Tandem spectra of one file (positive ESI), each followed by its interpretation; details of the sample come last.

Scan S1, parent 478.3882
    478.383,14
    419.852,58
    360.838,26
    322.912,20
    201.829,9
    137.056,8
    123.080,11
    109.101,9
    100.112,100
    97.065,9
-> Low-mass fragments fit 109.101 C8H13+, 100.112 C6H14N+, 97.065 C6H9O+. No formula scored well. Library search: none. Retention time: 4888 s.

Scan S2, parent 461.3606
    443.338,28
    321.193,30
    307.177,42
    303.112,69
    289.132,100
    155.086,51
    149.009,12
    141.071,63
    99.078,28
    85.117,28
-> Ion formula probably C29H49O4+. A better scan would help confirm this. Much of the strong signal is not assigned to this ion. Retention time: 4891 s.

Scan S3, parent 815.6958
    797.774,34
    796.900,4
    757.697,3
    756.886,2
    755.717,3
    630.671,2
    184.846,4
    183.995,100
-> Ion formula probably C47H96N2O6P+. Retention time: 4894 s.

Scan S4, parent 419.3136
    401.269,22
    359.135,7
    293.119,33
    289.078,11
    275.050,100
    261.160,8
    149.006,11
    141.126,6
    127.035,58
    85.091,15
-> Composition C26H43O4+; not identified further. A better scan would help confirm this. Much of the strong signal is not assigned to this ion. Retention time: 4895 s.

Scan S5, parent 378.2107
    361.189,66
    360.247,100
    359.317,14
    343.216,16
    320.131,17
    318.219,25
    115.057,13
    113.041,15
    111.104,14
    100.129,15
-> No formula scored well. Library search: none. Retention time: 4896 s.

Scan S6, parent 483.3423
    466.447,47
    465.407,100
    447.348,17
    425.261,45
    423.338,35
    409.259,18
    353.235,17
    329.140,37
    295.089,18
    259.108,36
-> Ion formula probably C29H48NaO4+. This ion alone may not settle the call. Retention time: 4907 s.

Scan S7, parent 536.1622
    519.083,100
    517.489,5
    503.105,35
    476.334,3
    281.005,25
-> Reads as siloxane background ion. A better scan would help confirm this. (p = 0.93). Retention time: 4908 s.

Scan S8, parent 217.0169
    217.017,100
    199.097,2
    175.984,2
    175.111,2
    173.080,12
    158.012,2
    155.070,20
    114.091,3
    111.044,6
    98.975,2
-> No formula scored well. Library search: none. Retention time: 4910 s.

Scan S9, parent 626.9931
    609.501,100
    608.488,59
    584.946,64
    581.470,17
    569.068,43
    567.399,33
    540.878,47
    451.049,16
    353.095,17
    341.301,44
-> Reads as inorganic or metal-containing ion. A better scan would help confirm this. (p = 0.78). Retention time: 4912 s.

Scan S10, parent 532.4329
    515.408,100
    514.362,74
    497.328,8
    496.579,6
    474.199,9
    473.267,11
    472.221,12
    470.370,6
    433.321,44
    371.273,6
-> Ion formula probably C33H58NO4+. Retention time: 4918 s.

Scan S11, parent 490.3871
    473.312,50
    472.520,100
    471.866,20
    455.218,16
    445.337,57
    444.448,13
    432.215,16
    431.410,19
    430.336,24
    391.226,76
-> Ion formula probably C30H52NO4+. Much of the strong signal is not assigned to this ion. Retention time: 4920 s.

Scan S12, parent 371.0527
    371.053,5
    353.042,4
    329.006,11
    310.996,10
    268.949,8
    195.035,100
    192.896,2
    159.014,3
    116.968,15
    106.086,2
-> Reads as metal adduct ion. (p = 0.78). Retention time: 4923 s.

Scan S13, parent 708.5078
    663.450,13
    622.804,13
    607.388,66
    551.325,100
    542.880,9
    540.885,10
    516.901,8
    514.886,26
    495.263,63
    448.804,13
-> Precursor loses C2H7N to 663.450. No formula scored well. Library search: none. Retention time: 4926 s.

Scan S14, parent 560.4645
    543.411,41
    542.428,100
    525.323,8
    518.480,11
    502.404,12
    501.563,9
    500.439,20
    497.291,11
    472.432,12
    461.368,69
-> Ion formula probably C35H62NO4+. A better scan would help confirm this. Retention time: 4949 s.

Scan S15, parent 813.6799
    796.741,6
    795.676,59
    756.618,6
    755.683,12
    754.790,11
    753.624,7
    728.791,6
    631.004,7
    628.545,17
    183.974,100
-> Ion formula probably C47H94N2O6P+. A better scan would help confirm this. Retention time: 4950 s.

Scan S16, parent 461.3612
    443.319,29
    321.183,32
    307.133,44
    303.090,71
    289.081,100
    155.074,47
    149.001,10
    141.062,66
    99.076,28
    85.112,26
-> Ion formula probably C29H49O4+. A better scan would help confirm this. Much of the strong signal is not assigned to this ion. Retention time: 4954 s.

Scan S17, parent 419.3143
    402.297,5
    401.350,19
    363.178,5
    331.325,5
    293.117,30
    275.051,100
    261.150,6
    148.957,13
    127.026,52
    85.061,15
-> Ion formula probably C26H43O4+. A better scan would help confirm this. Much of the strong signal is not assigned to this ion. Retention time: 4956 s.

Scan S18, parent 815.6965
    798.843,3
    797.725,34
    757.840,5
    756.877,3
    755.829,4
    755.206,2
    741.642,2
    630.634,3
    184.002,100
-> Ion formula probably C47H96N2O6P+. A better scan would help confirm this. Retention time: 4957 s.

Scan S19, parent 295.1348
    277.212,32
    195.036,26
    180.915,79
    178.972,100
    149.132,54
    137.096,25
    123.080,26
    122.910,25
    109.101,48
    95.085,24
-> Low-mass fragments fit 149.132 C11H17+, 137.096 C9H13O+, 109.101 C8H13+, 95.085 C7H11+. No formula scored well. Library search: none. Retention time: 4959 s.

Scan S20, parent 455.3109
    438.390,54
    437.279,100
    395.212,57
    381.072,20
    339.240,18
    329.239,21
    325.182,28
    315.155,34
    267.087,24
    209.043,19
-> No formula scored well. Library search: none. Retention time: 4963 s.

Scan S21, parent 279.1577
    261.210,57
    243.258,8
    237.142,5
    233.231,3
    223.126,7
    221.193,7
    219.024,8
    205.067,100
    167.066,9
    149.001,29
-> Composition C16H23O4+; not identified further. A better scan would help confirm this. Much of the strong signal is not assigned to this ion. Retention time: 4966 s.

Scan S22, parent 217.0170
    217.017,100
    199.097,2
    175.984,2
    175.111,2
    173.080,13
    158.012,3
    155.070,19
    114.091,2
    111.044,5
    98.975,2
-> No formula scored well. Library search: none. Retention time: 4971 s.

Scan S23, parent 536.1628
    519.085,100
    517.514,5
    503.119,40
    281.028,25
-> Reads as siloxane background ion. A better scan would help confirm this. (p = 0.93). Retention time: 4973 s.

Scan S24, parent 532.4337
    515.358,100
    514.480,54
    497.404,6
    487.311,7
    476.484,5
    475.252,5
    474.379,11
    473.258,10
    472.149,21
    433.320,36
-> Ion formula probably C33H58NO4+. A better scan would help confirm this. Much of the strong signal is not assigned to this ion. Retention time: 4980 s.

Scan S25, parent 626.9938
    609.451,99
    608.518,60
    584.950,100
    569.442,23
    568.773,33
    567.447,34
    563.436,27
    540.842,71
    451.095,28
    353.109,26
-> Reads as inorganic or metal-containing ion. A better scan would help confirm this. (p = 0.78). Retention time: 4982 s.

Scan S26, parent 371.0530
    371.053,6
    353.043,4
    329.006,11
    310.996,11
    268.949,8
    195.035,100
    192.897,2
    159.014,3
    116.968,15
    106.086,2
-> Reads as metal adduct ion. (p = 0.78). Retention time: 4986 s.

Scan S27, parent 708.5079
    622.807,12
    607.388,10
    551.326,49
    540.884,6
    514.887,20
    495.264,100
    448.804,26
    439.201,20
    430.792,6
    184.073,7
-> Candidate ion formulas, none certain: C44H71NO4P+, score 0.08. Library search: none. Retention time: 4990 s.

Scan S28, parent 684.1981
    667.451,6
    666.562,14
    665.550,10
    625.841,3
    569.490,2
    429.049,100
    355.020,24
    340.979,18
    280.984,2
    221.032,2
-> Reads as siloxane background ion. A better scan would help confirm this. (p = 0.93). Retention time: 4999 s.

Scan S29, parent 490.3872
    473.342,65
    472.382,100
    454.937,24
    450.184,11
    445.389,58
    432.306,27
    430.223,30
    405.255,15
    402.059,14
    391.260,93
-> Ion formula probably C30H52NO4+. Much of the strong signal is not assigned to this ion. Retention time: 5000 s.

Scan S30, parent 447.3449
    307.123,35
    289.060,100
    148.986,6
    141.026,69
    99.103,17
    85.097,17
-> Ion formula probably C28H47O4+. A better scan would help confirm this. Much of the strong signal is not assigned to this ion. Retention time: 5002 s.

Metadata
Source: Mus musculus
Acquired on: LTQ Orbitrap Velos Pro
Time: 2 days
Method: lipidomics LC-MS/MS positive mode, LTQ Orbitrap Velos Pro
Material: lung
Title: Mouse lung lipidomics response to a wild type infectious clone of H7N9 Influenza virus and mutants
Tags: omics, lipidomics, H7N9
